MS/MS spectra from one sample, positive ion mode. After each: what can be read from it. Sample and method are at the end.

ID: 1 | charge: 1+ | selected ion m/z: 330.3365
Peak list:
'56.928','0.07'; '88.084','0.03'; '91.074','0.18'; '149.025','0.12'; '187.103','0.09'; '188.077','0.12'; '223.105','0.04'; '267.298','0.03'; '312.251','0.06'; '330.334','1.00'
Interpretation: Tentative composition C20H44NO2+. tR 890 s.

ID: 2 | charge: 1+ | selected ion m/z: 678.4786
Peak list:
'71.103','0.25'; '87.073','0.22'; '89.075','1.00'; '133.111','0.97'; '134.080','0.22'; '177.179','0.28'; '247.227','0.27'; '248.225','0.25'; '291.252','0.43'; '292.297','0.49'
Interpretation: Ion formula C35H68NO11+; adduct and structure open. This scan alone may not settle the call. tR 891 s.

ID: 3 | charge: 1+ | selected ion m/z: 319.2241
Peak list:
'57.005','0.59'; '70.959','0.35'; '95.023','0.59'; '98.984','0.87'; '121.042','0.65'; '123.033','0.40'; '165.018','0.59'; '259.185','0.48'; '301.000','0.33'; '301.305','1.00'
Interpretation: Unassigned. tR 891 s.

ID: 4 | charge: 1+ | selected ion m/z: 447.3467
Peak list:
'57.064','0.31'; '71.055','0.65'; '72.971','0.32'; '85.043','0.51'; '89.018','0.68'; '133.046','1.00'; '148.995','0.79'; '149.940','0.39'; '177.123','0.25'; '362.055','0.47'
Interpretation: Tentative composition C28H47O4+. Much of the strong signal is not assigned to this ion. tR 892 s.

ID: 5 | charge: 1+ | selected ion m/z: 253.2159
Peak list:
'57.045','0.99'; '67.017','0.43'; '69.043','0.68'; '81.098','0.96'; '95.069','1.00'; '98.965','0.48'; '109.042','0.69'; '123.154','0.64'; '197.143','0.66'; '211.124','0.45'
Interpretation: Unknown. tR 892 s.

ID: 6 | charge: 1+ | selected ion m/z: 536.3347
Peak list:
'149.100','0.09'; '161.029','0.05'; '167.069','0.05' C9H11O3+; '184.072','1.00' C5H15NO4P+; '281.084','0.08'; '298.995','0.51'; '344.850','0.07'; '358.866','0.05'; '415.001','0.14'; '503.154','0.05'
Interpretation: A weak lead: PC 18:1, C26H50NO8P, [M+H]+. tR 892 s.

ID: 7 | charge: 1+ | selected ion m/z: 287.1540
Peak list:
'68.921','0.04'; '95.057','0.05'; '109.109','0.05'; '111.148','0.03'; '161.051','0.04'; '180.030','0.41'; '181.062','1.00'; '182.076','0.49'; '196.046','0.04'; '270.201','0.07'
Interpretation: Tentative composition C20H19N2+. This scan alone may not settle the call. Much of the strong signal is not assigned to this ion. tR 893 s.

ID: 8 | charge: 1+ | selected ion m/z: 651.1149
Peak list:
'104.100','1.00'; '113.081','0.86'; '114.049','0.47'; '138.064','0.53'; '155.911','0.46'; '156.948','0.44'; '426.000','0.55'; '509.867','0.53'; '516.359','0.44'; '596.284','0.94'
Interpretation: Unassigned. tR 894 s.

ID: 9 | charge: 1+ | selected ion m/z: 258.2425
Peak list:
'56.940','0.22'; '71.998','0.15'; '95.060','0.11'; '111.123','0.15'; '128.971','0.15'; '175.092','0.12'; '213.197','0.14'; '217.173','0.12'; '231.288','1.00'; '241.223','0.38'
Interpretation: Tentative composition C15H32NO2+. Much of the strong signal is not assigned to this ion. tR 895 s.

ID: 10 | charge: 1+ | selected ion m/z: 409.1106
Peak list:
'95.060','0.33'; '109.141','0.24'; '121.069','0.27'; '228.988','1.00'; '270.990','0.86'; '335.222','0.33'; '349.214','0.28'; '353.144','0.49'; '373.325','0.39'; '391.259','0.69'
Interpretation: Unassigned. tR 896 s.

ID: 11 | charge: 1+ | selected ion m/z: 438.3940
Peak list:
'57.006','0.09'; '71.085','0.09' C5H11+; '85.052','0.07'; '87.074','0.07'; '89.049','0.12'; '133.072','0.09'; '184.058','0.50'; '281.306','0.22'; '298.302','0.17'; '338.376','1.00' C23H48N+
Interpretation: Tentative composition C27H52NO3+. tR 897 s.

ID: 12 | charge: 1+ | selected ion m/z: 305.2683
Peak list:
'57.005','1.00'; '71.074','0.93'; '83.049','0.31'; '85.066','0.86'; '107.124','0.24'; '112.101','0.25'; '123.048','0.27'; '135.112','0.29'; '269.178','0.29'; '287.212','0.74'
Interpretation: Unknown. tR 897 s.

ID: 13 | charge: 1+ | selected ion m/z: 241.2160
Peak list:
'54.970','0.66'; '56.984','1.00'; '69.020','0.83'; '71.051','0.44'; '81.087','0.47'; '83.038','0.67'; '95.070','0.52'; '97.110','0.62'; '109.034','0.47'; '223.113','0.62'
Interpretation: No annotation. tR 897 s.

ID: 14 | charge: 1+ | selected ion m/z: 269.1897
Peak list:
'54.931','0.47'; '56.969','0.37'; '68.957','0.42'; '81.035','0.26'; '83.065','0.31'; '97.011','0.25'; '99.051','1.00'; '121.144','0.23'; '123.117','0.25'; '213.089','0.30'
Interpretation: Unassigned. tR 898 s.

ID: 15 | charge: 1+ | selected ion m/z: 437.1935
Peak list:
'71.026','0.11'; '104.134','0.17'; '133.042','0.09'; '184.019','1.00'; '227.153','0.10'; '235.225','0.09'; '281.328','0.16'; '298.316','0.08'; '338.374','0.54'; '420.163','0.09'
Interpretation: Tentative composition C24H30NaO6+. This scan alone may not settle the call. Much of the strong signal is not assigned to this ion. tR 899 s.

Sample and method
Source: Homo sapiens
Acquired on: Orbitrap Eclipse
Sample: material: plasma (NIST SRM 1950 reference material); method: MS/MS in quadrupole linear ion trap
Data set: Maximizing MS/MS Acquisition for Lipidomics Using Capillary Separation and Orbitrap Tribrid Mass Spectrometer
